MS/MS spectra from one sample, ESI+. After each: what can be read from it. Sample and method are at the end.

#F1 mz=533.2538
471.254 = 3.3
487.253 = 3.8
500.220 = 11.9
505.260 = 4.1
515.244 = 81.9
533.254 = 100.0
Unknown. Eluted at 684 s.

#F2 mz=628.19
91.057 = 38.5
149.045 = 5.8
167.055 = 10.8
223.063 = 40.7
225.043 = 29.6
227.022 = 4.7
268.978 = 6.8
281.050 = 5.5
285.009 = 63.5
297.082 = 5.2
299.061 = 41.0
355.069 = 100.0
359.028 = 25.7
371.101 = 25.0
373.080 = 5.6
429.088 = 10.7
Reads as siloxane background ion. Eluted at 690 s.

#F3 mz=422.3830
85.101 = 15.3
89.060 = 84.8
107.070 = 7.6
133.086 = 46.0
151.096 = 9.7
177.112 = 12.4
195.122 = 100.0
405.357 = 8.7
Fragments with one fitting formula: 151.096 C6H15O4+, 89.060 C4H9O2+, 85.101 C6H13+. Often a marker: 89.060 (polyethylene glycol unit); isomers are possible. Eluted at 691 s.

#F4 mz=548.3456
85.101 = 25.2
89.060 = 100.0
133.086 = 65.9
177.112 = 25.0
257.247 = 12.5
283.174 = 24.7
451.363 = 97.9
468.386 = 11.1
Fragments with one fitting formula: 89.060 C4H9O2+, 85.101 C6H13+. Often a marker: 89.060 (polyethylene glycol unit); isomers are possible. Eluted at 692 s.

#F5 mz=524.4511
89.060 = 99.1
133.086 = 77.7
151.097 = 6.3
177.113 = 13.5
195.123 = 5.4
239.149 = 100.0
Fragments with one fitting formula: 151.097 C6H15O4+, 89.060 C4H9O2+. Often a marker: 89.060 (polyethylene glycol unit); isomers are possible. Eluted at 689 s.

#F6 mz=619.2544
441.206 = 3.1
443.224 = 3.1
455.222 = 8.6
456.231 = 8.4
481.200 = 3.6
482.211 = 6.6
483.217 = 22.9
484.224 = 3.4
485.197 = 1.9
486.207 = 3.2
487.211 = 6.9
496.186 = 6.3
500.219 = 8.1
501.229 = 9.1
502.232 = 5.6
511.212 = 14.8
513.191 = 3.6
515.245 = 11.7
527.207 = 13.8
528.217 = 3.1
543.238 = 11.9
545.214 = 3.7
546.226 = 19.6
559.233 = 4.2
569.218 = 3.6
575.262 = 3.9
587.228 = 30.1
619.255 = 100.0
Not annotated. Eluted at 684 s.

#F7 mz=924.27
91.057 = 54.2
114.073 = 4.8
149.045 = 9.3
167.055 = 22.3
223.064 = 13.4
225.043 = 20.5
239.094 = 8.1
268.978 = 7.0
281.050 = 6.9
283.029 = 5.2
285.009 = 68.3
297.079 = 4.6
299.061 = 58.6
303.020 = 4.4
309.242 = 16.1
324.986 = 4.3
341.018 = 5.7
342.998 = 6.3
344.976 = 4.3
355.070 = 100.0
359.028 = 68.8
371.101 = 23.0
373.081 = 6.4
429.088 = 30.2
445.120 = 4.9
Reads as siloxane background ion. Eluted at 681 s.

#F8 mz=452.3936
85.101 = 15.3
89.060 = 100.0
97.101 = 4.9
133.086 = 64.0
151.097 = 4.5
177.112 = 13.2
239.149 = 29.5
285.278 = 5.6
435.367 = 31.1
Fragments with one fitting formula: 89.060 C4H9O2+, 85.101 C6H13+. Often a marker: 89.060 (polyethylene glycol unit); isomers are possible. Eluted at 680 s.

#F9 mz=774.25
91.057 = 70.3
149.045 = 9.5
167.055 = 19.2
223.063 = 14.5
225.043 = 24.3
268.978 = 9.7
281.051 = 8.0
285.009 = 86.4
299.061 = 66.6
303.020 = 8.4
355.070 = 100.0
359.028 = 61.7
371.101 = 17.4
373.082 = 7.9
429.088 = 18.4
Reads as siloxane background ion. Eluted at 683 s.

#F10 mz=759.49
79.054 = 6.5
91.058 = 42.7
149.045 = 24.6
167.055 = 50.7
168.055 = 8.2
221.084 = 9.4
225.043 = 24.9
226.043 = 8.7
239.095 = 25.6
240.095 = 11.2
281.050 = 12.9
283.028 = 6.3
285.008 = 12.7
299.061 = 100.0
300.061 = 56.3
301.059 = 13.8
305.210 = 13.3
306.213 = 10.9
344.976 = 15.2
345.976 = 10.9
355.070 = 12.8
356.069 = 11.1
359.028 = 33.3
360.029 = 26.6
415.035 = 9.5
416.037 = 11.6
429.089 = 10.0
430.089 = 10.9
Fragments with one fitting formula: 168.055 C10H6N3+, 79.054 C6H7+. Eluted at 680 s.

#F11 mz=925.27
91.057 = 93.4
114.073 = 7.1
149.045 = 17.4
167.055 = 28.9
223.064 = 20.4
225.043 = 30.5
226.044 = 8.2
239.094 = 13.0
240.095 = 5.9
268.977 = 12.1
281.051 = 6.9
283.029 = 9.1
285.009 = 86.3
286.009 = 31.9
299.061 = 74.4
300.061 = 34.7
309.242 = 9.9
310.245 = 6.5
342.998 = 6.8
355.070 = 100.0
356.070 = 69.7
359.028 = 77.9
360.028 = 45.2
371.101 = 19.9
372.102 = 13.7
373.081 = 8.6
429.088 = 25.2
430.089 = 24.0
Reads as siloxane background ion. Eluted at 681 s.

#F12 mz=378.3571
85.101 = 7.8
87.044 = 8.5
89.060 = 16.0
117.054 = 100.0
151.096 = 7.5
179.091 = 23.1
Fragments with one fitting formula: 117.054 C5H9O3+, 89.060 C4H9O2+, 87.044 C4H7O2+. Often a marker: 89.060 (polyethylene glycol unit); isomers are possible. Eluted at 682 s.

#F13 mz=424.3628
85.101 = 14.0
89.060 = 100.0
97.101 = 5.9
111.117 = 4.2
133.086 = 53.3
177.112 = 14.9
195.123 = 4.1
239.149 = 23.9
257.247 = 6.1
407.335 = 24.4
Fragments with one fitting formula: 97.101 C7H13+, 89.060 C4H9O2+, 85.101 C6H13+. Often a marker: 89.060 (polyethylene glycol unit); isomers are possible. Eluted at 686 s.

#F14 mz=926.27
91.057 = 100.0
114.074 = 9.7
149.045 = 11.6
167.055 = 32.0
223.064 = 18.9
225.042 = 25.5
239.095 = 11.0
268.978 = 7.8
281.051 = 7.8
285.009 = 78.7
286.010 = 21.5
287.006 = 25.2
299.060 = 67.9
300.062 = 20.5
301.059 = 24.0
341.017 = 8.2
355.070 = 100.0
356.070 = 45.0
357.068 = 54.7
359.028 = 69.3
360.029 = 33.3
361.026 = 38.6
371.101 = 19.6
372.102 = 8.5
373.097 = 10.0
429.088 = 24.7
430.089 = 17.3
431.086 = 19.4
Reads as siloxane background ion. Eluted at 682 s.

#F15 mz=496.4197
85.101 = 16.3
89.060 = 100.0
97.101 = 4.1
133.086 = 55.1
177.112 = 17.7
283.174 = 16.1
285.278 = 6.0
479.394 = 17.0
Fragments with one fitting formula: 89.060 C4H9O2+, 85.101 C6H13+. Often a marker: 89.060 (polyethylene glycol unit); isomers are possible. Eluted at 679 s.

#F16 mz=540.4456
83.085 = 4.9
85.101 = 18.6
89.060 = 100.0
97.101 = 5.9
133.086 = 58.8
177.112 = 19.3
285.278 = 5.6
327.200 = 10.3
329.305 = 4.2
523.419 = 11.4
Fragments with one fitting formula: 97.101 C7H13+, 89.060 C4H9O2+, 85.101 C6H13+. Often a marker: 89.060 (polyethylene glycol unit); isomers are possible. Eluted at 678 s.

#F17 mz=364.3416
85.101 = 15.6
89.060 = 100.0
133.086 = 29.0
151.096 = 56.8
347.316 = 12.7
Fragments with one fitting formula: 151.096 C6H15O4+, 89.060 C4H9O2+, 85.101 C6H13+. Often a marker: 89.060 (polyethylene glycol unit); isomers are possible. Eluted at 683 s.

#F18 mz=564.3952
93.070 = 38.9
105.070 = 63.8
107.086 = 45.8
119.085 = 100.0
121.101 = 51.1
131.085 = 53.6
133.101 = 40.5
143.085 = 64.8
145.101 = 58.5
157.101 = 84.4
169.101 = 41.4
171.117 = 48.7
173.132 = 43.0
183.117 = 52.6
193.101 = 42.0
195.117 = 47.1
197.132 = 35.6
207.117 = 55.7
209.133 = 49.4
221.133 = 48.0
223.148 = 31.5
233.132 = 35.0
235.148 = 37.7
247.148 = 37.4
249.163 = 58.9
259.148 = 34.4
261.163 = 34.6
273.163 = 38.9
Fragments with one fitting formula: 157.101 C12H13+, 143.085 C11H11+, 119.085 C9H11+. Eluted at 692 s.

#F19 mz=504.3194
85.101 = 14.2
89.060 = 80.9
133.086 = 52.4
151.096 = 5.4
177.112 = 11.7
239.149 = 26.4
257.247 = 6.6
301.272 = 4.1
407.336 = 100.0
Fragments with one fitting formula: 151.096 C6H15O4+, 89.060 C4H9O2+, 85.101 C6H13+. Often a marker: 89.060 (polyethylene glycol unit); isomers are possible. Eluted at 685 s.
